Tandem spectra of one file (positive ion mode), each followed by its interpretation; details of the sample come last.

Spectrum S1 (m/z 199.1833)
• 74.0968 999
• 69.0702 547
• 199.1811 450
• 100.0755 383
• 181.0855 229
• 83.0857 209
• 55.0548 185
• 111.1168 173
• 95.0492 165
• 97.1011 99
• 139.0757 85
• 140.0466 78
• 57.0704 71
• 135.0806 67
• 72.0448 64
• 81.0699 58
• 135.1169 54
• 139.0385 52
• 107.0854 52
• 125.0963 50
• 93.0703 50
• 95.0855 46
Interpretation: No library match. No confident formula. RT = 0.3 min

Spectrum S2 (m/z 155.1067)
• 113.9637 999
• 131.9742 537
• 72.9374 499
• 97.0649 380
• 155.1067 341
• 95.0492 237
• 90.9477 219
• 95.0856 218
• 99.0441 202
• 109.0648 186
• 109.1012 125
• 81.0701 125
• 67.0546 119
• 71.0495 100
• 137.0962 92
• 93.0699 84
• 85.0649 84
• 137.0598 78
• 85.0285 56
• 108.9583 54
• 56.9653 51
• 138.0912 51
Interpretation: Ion C9H15O2+, likely [M+H]+ of C9H14O2; structure open. Some main peaks are unassigned, so the spectrum may be mixed. RT = 0.6 min

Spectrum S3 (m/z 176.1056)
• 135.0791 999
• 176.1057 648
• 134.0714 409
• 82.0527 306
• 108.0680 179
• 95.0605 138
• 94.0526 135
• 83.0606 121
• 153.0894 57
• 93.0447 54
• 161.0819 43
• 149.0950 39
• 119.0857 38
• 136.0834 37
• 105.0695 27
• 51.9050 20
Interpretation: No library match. No confident formula. Small ions: 134.0714 C7H8N3+. RT = 0.4 min

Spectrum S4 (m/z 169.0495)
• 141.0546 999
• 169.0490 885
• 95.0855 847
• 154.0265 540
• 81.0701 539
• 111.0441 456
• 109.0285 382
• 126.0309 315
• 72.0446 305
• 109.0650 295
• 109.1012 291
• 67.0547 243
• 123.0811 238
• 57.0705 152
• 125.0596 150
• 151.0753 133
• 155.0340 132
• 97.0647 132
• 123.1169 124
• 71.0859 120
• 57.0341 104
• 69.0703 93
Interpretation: Ion C8H9O4+, likely [M+H]+ of C8H8O4; structure open. RT = 0.5 min.
Fragment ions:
57.0341: C3H5O+
67.0547: C5H7+
69.0703: C5H9+ (C3O4 lost)
81.0701: C6H9+ (C2O4 lost)
97.0647: C6H9O+ (C2O3 lost)
109.0285: C6H5O2+ (C2H4O2 lost)
111.0441: C6H7O2+ (C2H2O2 lost)
125.0596: C7H9O2+ (CO2 lost)
126.0309: C6H6O3+•
141.0546: C7H9O3+ (CO lost)
154.0265: C7H6O4+•
155.0340: C7H7O4+ (CH2 lost)
169.0490: C8H9O4+ precursor
Structure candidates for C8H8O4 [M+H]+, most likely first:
0.22 2,6-Dimethoxyquinone, COC1=CC(=O)C=C(OC)C1=O
0.20 4,5-dimethoxycyclohexa-3,5-diene-1,2-dione, COC1=CC(=O)C(=O)C=C1OC
0.11 2,5-Dimethoxy-1,4-benzoquinone, COC1=CC(=O)C(OC)=CC1=O
0.06 2,3-Dimethoxy-1,4-benzoquinone, COC1=C(OC)C(=O)C=CC1=O
0.04 3,5-dimethoxycyclohexa-3,5-diene-1,2-dione, COC1=CC(=O)C(=O)C(OC)=C1
0.37 none of these

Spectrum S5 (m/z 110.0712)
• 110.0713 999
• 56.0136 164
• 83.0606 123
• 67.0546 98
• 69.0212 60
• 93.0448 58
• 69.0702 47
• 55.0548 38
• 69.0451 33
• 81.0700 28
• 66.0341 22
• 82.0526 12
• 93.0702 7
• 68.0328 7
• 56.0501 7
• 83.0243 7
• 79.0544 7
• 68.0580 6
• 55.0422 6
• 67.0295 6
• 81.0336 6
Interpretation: Ion C5H8N3+, likely [M+H]+ of C5H7N3; structure open. RT = 0.3 min

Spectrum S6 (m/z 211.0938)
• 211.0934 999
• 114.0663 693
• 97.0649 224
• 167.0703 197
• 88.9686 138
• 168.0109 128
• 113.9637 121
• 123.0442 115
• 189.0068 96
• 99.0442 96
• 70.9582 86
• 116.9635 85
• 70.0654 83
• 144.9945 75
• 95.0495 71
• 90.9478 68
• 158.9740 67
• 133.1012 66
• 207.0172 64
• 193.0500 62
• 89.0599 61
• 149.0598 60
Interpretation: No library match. Formula candidates: C7H11N6O2+ 0.25. Small ions: 114.0663 C4H8N3O+, 99.0442 C5H7O2+, 97.0649 C6H9O+, 89.0599 C4H9O2+, 70.0654 C4H8N+. RT = 0.6 min

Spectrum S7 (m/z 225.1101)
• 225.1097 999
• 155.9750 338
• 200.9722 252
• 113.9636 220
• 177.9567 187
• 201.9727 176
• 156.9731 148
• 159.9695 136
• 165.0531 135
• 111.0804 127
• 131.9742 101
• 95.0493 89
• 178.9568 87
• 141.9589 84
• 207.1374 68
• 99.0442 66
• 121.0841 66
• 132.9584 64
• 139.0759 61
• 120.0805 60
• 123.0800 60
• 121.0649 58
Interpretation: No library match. No confident formula. Small ions: 120.0805 C8H10N+, 111.0804 C7H11O+, 99.0442 C5H7O2+. Commonly read as 120.0805 (phenylalanine immonium), though other structures fit. RT = 0.5 min

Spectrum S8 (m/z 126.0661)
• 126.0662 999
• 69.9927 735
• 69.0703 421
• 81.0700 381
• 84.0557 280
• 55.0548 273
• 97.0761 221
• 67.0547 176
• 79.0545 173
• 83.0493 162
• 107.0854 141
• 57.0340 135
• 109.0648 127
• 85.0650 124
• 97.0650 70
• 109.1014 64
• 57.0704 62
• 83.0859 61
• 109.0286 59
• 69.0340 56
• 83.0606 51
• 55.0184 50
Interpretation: Composition C5H8N3O+; not identified further. This scan alone may not settle the call. RT = 0.1 min

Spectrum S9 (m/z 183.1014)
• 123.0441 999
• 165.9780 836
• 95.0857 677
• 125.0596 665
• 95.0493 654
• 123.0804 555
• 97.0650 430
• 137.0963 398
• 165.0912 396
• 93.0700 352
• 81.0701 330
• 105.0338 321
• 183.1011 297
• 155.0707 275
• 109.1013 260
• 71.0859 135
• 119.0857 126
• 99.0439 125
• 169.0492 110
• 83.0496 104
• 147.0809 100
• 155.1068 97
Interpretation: Ion C10H15O3+, likely [M+H]+ of C10H14O3; structure open. RT = 0.4 min.
Fragment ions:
71.0859: C5H11+
81.0701: C6H9+
83.0496: C5H7O+
93.0700: C7H9+ (C3H6O3 lost)
95.0493: C6H7O+ (C4H8O2 lost)
95.0857: C7H11+ (C3H4O3 lost)
97.0650: C6H9O+ (C4H6O2 lost)
99.0439: C5H7O2+ (C5H8O lost)
105.0338: C7H5O+ (C3H10O2 lost)
109.1013: C8H13+ (C2H2O3 lost)
119.0857: C9H11+ (CH2O2 + H2O lost)
123.0441: C7H7O2+ (C3H8O lost)
125.0596: C7H9O2+ (C3H6O lost)
137.0963: C9H13O+ (CH2O2 lost)
147.0809: C10H11O+ (2 H2O lost)
155.0707: C8H11O3+ (C2H4 lost)
155.1068: C9H15O2+ (CO lost)
165.0912: C10H13O2+ (H2O lost)
183.1011: C10H15O3+ precursor

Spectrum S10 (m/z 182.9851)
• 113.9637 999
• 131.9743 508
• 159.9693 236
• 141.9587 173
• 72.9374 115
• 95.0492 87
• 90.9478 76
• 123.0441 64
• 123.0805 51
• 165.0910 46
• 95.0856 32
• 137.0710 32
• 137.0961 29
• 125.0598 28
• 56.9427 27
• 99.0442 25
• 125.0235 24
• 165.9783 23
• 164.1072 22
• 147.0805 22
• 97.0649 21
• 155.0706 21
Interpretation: Reads as iron adduct ion (FeC5H7N2O2+). This scan alone may not settle the call. RT = 0.6 min

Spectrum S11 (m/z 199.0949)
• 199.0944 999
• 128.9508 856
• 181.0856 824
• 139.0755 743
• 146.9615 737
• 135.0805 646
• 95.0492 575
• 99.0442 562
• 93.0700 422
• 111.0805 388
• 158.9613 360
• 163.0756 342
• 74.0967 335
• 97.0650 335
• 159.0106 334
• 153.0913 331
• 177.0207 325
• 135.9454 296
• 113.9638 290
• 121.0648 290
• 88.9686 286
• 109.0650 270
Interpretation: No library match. No confident formula. Precursor loses H2O to 181.0856. Small ions: 135.0805 C9H11O+, 121.0648 C8H9O+, 111.0805 C7H11O+, 109.0650 C7H9O+, 99.0442 C5H7O2+, 97.0650 C6H9O+, 95.0492 C6H7O+, 93.0700 C7H9+. RT = 0.5 min

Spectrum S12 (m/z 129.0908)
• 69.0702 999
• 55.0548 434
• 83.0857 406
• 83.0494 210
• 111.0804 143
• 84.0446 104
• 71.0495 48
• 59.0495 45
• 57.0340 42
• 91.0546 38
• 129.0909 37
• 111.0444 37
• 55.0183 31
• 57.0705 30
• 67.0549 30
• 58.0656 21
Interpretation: Ion C7H13O2+, likely [M+H]+ of C7H12O2; structure open. RT = 0.1 min.
Fragment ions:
55.0548: C4H7+ (C3H6O2 lost)
57.0340: C3H5O+ (C4H8O lost)
59.0495: C3H7O+ (C4H6O lost)
69.0702: C5H9+ (C2H4O2 lost)
71.0495: C4H7O+ (C3H6O lost)
83.0494: C5H7O+ (C2H6O lost)
83.0857: C6H11+ (CH2O2 lost)
111.0804: C7H11O+ (H2O lost)
129.0909: C7H13O2+ precursor

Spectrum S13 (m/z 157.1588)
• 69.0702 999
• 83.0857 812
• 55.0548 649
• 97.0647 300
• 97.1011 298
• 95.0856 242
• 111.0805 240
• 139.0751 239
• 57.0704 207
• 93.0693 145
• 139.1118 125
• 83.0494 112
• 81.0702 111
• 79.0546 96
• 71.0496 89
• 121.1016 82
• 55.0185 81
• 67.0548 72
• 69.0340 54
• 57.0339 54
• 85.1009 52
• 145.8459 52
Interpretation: Ion C10H21O+, likely [M+H]+ of C10H20O; structure open. RT = 0.5 min.
Fragment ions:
55.0548: C4H7+
57.0339: C3H5O+
57.0704: C4H9+
67.0548: C5H7+ (C5H14O lost)
69.0702: C5H9+ (C5H12O lost)
71.0496: C4H7O+ (C6H14 lost)
81.0702: C6H9+ (C4H12O lost)
83.0857: C6H11+ (C4H10O lost)
85.1009: C6H13+ (C4H8O lost)
95.0856: C7H11+ (C3H10O lost)
97.1011: C7H13+ (C3H8O lost)

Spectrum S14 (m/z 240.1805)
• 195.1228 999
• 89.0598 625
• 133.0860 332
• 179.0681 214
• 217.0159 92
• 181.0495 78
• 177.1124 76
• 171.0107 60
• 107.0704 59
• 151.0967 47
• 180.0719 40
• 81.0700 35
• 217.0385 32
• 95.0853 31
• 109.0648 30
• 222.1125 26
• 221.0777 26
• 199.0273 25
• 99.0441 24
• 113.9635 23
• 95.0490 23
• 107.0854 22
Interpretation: [M+NH4]+ of C10H22O5; best candidate, uncertain: 3,6,9,12-Tetraoxatetradecan-1-ol, CCOCCOCCOCCOCCO. Likely class: Organooxygen compounds. RT = 0.6 min.
Fragment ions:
89.0598: C4H9O2+
107.0704: C4H11O3+
151.0967: C6H15O4+ (C4H11NO lost)
177.1124: C8H17O4+ (C2H9NO lost)
195.1228: C8H19O5+ (C2H7N lost)
Structure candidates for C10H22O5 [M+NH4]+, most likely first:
0.70 3,6,9,12-Tetraoxatetradecan-1-ol, CCOCCOCCOCCOCCO
0.30 none of these

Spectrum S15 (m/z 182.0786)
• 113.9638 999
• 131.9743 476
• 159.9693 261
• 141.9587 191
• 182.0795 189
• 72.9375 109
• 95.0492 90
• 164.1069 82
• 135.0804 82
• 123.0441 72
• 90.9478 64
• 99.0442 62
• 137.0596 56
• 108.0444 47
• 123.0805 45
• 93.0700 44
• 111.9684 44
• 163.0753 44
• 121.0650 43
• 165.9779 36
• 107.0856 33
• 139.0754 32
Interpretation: Composition C7H13NNaO3+; not identified further. Another ion of the same compound would help confirm this. Some main peaks are unassigned, so the spectrum may be mixed. RT = 0.6 min

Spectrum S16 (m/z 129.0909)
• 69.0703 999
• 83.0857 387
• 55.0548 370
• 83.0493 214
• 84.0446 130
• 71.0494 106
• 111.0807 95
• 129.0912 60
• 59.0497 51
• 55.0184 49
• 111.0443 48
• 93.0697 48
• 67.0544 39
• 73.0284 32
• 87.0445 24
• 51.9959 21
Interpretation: Ion C7H13O2+, likely [M+H]+ of C7H12O2; structure open. RT = 0.5 min.
Fragment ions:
55.0184: C3H3O+ (C4H10O lost)
55.0548: C4H7+ (C3H6O2 lost)
59.0497: C3H7O+ (C4H6O lost)
69.0703: C5H9+ (C2H4O2 lost)
71.0494: C4H7O+ (C3H6O lost)
83.0493: C5H7O+ (C2H6O lost)
83.0857: C6H11+ (CH2O2 lost)
93.0697: C7H9+ (2 H2O lost)
111.0807: C7H11O+ (H2O lost)
129.0912: C7H13O2+ precursor

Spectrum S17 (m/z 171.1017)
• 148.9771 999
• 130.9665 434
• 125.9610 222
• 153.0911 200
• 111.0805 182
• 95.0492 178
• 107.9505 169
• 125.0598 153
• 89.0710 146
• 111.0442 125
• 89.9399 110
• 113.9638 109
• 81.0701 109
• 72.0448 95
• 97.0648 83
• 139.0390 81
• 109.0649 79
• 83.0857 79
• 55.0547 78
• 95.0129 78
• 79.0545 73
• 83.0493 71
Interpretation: Ion C9H15O3+, likely [M+H]+ of C9H14O3; structure open. Some main peaks are unassigned, so the spectrum may be mixed. RT = 0.5 min

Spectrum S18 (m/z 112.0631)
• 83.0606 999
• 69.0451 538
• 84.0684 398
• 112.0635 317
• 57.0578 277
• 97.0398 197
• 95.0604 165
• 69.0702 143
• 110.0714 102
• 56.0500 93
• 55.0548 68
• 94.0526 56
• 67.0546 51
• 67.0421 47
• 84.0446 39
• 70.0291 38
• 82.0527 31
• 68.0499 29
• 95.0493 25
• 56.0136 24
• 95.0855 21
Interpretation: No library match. No confident formula. Precursor loses CO to 84.0684. Small ions: 97.0398 C4H5N2O+, 95.0604 C5H7N2+, 83.0606 C4H7N2+, 69.0451 C3H5N2+, 67.0546 C5H7+, 56.0500 C3H6N+, 55.0548 C4H7+. RT = 0.5 min

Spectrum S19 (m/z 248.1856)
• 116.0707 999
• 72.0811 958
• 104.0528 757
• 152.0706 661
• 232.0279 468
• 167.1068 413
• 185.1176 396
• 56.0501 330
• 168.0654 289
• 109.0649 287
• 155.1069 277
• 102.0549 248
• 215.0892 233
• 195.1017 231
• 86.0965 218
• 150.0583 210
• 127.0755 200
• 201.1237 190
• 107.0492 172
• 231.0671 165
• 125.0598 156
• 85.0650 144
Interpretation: Tentative composition C12H26NO4+. RT = 0.6 min.
Fragment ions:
85.0650: C5H9O+
107.0492: C7H7O+
109.0649: C7H9O+
125.0598: C7H9O2+
127.0755: C7H11O2+
155.1069: C9H15O2+ (C3H11NO2 lost)
167.1068: C10H15O2+ (C2H11NO2 lost)
185.1176: C10H17O3+ (C2H9NO lost)

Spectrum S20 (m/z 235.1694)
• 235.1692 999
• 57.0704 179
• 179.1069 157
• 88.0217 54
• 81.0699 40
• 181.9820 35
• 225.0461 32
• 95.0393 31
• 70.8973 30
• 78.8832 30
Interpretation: Ion C15H23O2+, likely [M+H]+ of C15H22O2; structure open. This scan alone may not settle the call. RT = 0.3 min.
Fragment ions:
57.0704: C4H9+
81.0699: C6H9+
179.1069: C11H15O2+ (C4H8 lost)
235.1692: C15H23O2+ precursor
Structure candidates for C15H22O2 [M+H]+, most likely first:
0.37 3,5-Ditert-butyl-4-hydroxybenzaldehyde, CC(C)(C)c1cc(C=O)cc(C(C)(C)C)c1O
0.08 3,5-Di-tert-butylsalicylaldehyde, CC(C)(C)c1cc(C=O)c(O)c(C(C)(C)C)c1
0.55 none of these

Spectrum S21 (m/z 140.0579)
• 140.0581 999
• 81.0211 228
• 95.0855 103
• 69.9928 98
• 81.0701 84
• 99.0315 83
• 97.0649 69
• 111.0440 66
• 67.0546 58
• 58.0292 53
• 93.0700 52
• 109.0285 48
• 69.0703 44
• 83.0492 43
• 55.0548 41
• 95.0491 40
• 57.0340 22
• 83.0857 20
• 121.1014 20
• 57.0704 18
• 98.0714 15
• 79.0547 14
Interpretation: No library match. No confident formula. Small ions: 109.0285 C6H5O2+, 83.0492 C5H7O+, 67.0546 C5H7+. RT = 0.2 min

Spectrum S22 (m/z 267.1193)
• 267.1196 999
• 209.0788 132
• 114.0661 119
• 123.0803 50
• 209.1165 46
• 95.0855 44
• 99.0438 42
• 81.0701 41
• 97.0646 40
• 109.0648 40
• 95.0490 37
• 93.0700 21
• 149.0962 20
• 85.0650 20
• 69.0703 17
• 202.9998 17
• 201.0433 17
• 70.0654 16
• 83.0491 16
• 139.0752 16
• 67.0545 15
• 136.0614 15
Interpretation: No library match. No confident formula. Small ions: 114.0661 C4H8N3O+, 109.0648 C7H9O+, 95.0855 C7H11+, 93.0700 C7H9+, 85.0650 C5H9O+, 83.0491 C5H7O+, 81.0701 C6H9+, 70.0654 C4H8N+, 69.0703 C5H9+, 67.0545 C5H7+. RT = 0.6 min

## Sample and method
Organism or sample type: Homo sapiens
Instrument: Q Exactive
Clinical group: healthy
Material: vagina
Method: C18 positive ESI, Q Exactive
Extract: ethanol-water (9:1)
Title: Amerindians UrbanizationGradient
Keywords: feces, urine, skin, urban
